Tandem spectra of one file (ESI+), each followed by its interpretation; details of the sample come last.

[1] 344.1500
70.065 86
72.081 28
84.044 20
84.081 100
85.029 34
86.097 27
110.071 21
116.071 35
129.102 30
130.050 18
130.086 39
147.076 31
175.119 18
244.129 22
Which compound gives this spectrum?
Small ions: 130.050 C5H8NO3+, 116.071 C5H10NO2+, 86.097 C5H12N+, 85.029 C4H5O2+, 84.081 C5H10N+, 84.044 C4H6NO+, 72.081 C4H10N+, 70.065 C4H8N+. No formula scored well. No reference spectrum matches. Eluted at 0.4 min.

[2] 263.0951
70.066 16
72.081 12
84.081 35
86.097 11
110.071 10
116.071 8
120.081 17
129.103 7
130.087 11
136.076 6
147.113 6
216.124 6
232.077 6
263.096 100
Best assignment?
Likely Thiochrome, CC1=C(CCO)SC2=Nc3nc(C)ncc3CN21 (C12H14N4OS, [M+H]+). Eluted at 0.5 min.
Fragment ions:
70.066 C4H8N+ (loss of C8H7N3OS)
72.081 C4H10N+ (loss of C8H5N3OS)
84.081 C5H10N+ (loss of C7H5N3OS)
110.071 C5H8N3+ (loss of C7H7NOS)
120.081 C8H10N+ (loss of C4H5N3OS)
136.076 C8H10NO+ (loss of C4H5N3S)
263.096 C12H15N4OS+ precursor
Possible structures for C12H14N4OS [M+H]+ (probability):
Thiochrome, CC1=C(CCO)SC2=Nc3nc(C)ncc3CN21, p=90%
not listed, p=10%

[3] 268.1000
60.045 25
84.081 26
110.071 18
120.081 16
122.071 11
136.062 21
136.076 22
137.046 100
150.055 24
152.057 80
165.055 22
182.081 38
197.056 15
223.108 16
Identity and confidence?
Small ions: 120.081 C8H10N+, 84.081 C5H10N+, 60.045 C2H6NO+. No formula scored well. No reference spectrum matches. Eluted at 0.4 min.

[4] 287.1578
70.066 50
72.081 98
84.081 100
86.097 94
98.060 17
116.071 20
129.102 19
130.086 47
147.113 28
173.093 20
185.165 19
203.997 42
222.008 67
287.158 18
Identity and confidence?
Small ions: 116.071 C5H10NO2+, 86.097 C5H12N+, 84.081 C5H10N+, 72.081 C4H10N+, 70.066 C4H8N+. No formula scored well. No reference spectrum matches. Eluted at 0.7 min.

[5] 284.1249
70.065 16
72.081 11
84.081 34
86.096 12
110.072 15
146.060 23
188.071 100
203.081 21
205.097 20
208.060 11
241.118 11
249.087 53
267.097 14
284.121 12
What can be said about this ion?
Tentative composition C12H18N3O5+. Eluted at 0.7 min.
Fragment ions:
70.065 C4H8N+
72.081 C4H10N+
84.081 C5H10N+
86.096 C5H12N+ (loss of C7H6N2O5)
110.072 C5H8N3+ (loss of C7H10O5)
146.060 C9H8NO+ (loss of C3H10N2O4)
188.071 C11H10NO2+ (loss of CH8N2O3)
203.081 C11H11N2O2+ (loss of CH7NO3)
205.097 C11H13N2O2+ (loss of CH5NO3)
208.060 C10H10NO4+ (loss of C2H8N2O)
241.118 C11H17N2O4+ (loss of HNCO)
249.087 C12H13N2O4+ (loss of H2O + NH3)
267.097 C12H15N2O5+ (loss of NH3)
284.121 C12H18N3O5+ precursor

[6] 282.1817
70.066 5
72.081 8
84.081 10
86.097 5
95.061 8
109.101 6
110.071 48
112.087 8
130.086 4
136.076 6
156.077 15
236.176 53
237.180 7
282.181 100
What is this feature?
Likely 3-(1H-imidazol-5-yl)-2-(octanoylamino)propanoic acid, CCCCCCCC(=O)NC(Cc1cnc[nH]1)C(=O)O or a close isomer (C14H23N3O3, [M+H]+). Likely class: Carboxylic acids and derivatives. Eluted at 0.7 min.
Fragment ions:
70.066 C4H8N+
72.081 C4H10N+
84.081 C5H10N+ (loss of C9H14N2O3)
86.097 C5H12N+ (loss of C9H12N2O3)
95.061 C5H7N2+ (loss of C9H17NO3)
109.101 C8H13+ (loss of C6H11N3O3)
110.071 C5H8N3+ (loss of C9H16O3)
112.087 C5H10N3+ (loss of C9H14O3)
130.086 C6H12NO2+ (loss of C8H12N2O)
136.076 C8H10NO+ (loss of C6H14N2O2)
156.077 C6H10N3O2+ (loss of C8H14O)
236.176 C13H22N3O+ (loss of CH2O2)
282.181 C14H24N3O3+ precursor
Possible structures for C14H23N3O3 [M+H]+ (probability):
3-(1H-imidazol-5-yl)-2-(octanoylamino)propanoic acid, CCCCCCCC(=O)NC(Cc1cnc[nH]1)C(=O)O, p=21%
not listed, p=79%

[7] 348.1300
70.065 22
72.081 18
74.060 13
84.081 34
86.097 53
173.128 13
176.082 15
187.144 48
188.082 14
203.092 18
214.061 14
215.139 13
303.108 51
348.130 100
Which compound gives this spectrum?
Precursor loses CH3NO to 303.108. Small ions: 86.097 C5H12N+, 84.081 C5H10N+, 74.060 C3H8NO+, 72.081 C4H10N+, 70.065 C4H8N+. No formula scored well. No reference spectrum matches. Eluted at 0.5 min.

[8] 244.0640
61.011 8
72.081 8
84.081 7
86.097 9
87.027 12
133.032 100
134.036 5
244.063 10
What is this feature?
Tentative formulas, best first: C10H14NO4S+, score 0.82. Top candidate: [M+H]+ of C10H13NO4S. If C10H14NO4S+: main product ions: 133.032 C5H9O2S+, 87.027 C4H7S+, 84.081 C5H10N+, 72.081 C4H10N+, 61.011 C2H5S+. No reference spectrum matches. Eluted at 0.9 min.

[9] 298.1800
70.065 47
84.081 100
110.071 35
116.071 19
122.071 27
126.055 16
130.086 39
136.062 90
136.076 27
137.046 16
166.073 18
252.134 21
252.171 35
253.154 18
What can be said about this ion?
Small ions: 116.071 C5H10NO2+, 84.081 C5H10N+, 70.065 C4H8N+. No formula scored well. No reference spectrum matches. Eluted at 0.4 min.

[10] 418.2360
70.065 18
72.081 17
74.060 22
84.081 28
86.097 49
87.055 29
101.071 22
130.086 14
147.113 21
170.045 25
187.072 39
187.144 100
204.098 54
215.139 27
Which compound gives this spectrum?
Small ions: 101.071 C4H9N2O+, 87.055 C3H7N2O+, 86.097 C5H12N+, 84.081 C5H10N+, 74.060 C3H8NO+, 72.081 C4H10N+, 70.065 C4H8N+. Tentative formulas, best first: C19H36N3O5S+, score 0.09. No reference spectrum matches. Eluted at 0.7 min.

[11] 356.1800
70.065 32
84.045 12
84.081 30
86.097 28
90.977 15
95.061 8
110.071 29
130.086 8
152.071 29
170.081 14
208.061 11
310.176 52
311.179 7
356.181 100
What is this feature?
Tentative composition C16H26N3O6+. Eluted at 0.9 min.
Fragment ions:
70.065 C4H8N+
84.045 C4H6NO+
84.081 C5H10N+
86.097 C5H12N+
95.061 C5H7N2+
110.071 C5H8N3+
130.086 C6H12NO2+
152.071 C8H10NO2+
170.081 C8H12NO3+ (loss of C8H14N2O3)
208.061 C10H10NO4+ (loss of C6H16N2O2)
310.176 C15H24N3O4+ (loss of CH2O2)
356.181 C16H26N3O6+ precursor

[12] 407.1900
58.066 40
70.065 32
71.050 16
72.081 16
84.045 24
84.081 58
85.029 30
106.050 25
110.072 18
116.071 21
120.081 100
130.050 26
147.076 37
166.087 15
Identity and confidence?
Small ions: 130.050 C5H8NO3+, 120.081 C8H10N+, 116.071 C5H10NO2+, 106.050 C3H8NO3+, 85.029 C4H5O2+, 84.081 C5H10N+, 84.045 C4H6NO+, 72.081 C4H10N+, 70.065 C4H8N+, 58.066 C3H8N+. No formula scored well. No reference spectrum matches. Eluted at 0.5 min.

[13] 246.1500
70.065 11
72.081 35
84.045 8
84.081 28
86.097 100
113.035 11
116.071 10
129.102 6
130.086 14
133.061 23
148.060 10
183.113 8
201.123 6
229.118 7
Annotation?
Small ions: 116.071 C5H10NO2+, 86.097 C5H12N+, 84.081 C5H10N+, 84.045 C4H6NO+, 72.081 C4H10N+, 70.065 C4H8N+. Tentative formulas, best first: C15H20NO2+, score 0.16. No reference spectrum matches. Eluted at 0.3 min.

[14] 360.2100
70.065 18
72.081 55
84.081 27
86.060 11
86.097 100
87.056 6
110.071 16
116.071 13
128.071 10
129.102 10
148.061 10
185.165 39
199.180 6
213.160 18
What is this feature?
Likely formula C16H29N3O6 ([M+H]+, ion C16H30N3O6+). A better scan would help confirm this. Eluted at 0.7 min.
Fragment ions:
70.065 C4H8N+
72.081 C4H10N+
84.081 C5H10N+
86.060 C4H8NO+
86.097 C5H12N+
87.056 C3H7N2O+
110.071 C5H8N3+
116.071 C5H10NO2+
128.071 C6H10NO2+
129.102 C6H13N2O+
148.061 C5H10NO4+
185.165 C10H21N2O+ (loss of C6H9NO5)
199.180 C11H23N2O+ (loss of C5H7NO5)
213.160 C11H21N2O2+ (loss of C5H9NO4)
Possible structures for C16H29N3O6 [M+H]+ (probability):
Val-Ile-Glu, CCC(C)C(NC(=O)C(N)C(C)C)C(=O)NC(CCC(=O)O)C(=O)O, p=4%
Leu-Val-Glu, CC(C)CC(N)C(=O)NC(C(=O)NC(CCC(=O)O)C(=O)O)C(C)C, p=3%
Ile-Val-Glu, CCC(C)C(N)C(=O)NC(C(=O)NC(CCC(=O)O)C(=O)O)C(C)C, p=3%
not listed, p=90%

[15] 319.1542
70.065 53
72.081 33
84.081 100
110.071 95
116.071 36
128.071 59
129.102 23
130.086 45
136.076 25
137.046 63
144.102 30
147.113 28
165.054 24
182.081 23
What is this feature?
Small ions: 116.071 C5H10NO2+, 84.081 C5H10N+, 72.081 C4H10N+, 70.065 C4H8N+. No formula scored well. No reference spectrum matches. Eluted at 0.3 min.

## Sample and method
Organism: Mus musculus
Acquired on: Q Exactive
Preparation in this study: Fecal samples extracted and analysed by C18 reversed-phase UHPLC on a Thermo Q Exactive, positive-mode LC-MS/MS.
Strain: C57BL/6N
Medium: regular chow diet
Material: feces
Method: C18 RP UHPLC, Q Exactive, positive mode
Latitude and longitude as deposited: 42.06 N, 87.67 W
Time: before sleep disruption
Treatment: sleep disruption
Project: ONR MouseStudy
